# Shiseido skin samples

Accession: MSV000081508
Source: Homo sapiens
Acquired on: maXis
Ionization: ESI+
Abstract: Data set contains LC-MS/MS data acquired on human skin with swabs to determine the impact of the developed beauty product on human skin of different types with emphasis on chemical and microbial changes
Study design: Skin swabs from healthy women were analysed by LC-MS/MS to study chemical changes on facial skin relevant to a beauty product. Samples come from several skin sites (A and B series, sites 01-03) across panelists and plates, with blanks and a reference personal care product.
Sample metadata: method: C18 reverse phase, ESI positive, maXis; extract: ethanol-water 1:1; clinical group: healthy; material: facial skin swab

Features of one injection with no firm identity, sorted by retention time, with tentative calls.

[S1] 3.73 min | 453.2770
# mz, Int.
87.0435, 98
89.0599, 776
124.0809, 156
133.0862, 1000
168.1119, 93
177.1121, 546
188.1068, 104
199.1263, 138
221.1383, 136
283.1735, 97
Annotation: Low-mass fragments fit 89.0599 C4H9O2+, 87.0435 C4H7O2+. Commonly read as 89.0599 (polyethylene glycol unit), though other structures fit.

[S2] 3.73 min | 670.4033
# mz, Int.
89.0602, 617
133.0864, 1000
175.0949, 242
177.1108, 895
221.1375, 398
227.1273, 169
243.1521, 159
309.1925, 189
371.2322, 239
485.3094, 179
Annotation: Best ion formula, uncertain: C31H60NO14+. This scan alone may not settle the call.
Peaks: 89.0602 C4H9O2+ | 133.0864 C6H13O3+ | 175.0949 C8H15O4+ | 177.1108 C8H17O4+ | 221.1375 C10H21O5+ | 227.1273 C12H19O4+ | 309.1925 C14H29O7+

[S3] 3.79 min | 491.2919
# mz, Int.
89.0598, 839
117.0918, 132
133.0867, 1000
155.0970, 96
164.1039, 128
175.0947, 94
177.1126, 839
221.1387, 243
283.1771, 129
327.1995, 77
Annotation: Low-mass fragments fit 89.0598 C4H9O2+. Commonly read as 89.0598 (polyethylene glycol unit), though other structures fit.

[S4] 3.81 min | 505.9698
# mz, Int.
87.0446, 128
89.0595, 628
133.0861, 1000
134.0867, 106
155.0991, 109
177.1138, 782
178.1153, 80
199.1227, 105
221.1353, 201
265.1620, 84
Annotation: Low-mass fragments fit 89.0595 C4H9O2+, 87.0446 C4H7O2+. Commonly read as 89.0595 (polyethylene glycol unit), though other structures fit.

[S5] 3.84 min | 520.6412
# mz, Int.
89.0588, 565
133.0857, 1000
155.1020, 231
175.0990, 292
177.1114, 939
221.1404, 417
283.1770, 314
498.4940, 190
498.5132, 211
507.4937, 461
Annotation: Low-mass fragments fit 89.0588 C4H9O2+. Commonly read as 89.0588 (polyethylene glycol unit), though other structures fit.

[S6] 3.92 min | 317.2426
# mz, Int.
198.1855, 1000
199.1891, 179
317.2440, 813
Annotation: Best ion formula, uncertain: C16H33N2O4+. This scan alone may not settle the call.
Peaks: 198.1855 C12H24NO+ | 317.2440 C16H33N2O4+ precursor

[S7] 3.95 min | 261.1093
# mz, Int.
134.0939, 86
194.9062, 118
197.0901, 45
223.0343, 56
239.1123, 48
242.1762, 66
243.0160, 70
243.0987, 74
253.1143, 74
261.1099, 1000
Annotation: Best ion formula, uncertain: C13H18NaO4+. This scan alone may not settle the call.

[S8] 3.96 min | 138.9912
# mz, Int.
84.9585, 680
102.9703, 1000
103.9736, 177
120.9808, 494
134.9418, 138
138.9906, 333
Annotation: Reads as calcium adduct ion (CaCH7O5+).

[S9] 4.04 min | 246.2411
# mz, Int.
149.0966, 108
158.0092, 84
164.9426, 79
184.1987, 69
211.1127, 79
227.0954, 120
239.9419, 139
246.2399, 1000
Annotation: Best ion formula, uncertain: C14H32NO2+. This scan alone may not settle the call.

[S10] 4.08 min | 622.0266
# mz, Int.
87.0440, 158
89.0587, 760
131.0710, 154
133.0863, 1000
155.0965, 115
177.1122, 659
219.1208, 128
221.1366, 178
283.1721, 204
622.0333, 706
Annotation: Low-mass fragments fit 89.0587 C4H9O2+, 87.0440 C4H7O2+. Commonly read as 89.0587 (polyethylene glycol unit), though other structures fit.

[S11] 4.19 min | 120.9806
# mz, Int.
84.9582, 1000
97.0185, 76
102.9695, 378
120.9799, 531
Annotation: Reads as calcium adduct ion (CaCH5O4+). This scan alone may not settle the call.

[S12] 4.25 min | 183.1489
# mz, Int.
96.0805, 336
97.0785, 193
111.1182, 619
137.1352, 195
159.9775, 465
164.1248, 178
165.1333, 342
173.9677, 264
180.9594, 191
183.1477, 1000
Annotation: Best ion formula, uncertain: C10H19N2O+. This scan alone may not settle the call.

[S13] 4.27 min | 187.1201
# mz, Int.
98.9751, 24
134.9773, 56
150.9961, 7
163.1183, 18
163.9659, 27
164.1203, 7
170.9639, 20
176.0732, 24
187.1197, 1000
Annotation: Ion formula C10H16N2Na+; adduct and structure open. Another ion of the same compound would help confirm this.

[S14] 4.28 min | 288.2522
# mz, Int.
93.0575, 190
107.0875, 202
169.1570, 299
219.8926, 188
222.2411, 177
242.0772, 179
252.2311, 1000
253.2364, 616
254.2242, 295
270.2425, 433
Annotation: Best ion formula, uncertain: C16H34NO3+.
Peaks: 107.0875 C8H11+ | 169.1570 C11H21O+ | 252.2311 C16H30NO+ (loss of 2 H2O) | 270.2425 C16H32NO2+ (loss of H2O)

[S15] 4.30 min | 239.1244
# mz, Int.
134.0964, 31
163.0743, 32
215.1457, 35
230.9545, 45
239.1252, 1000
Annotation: Best ion formula, uncertain: C11H20NaO4+. Another ion of the same compound would help confirm this.
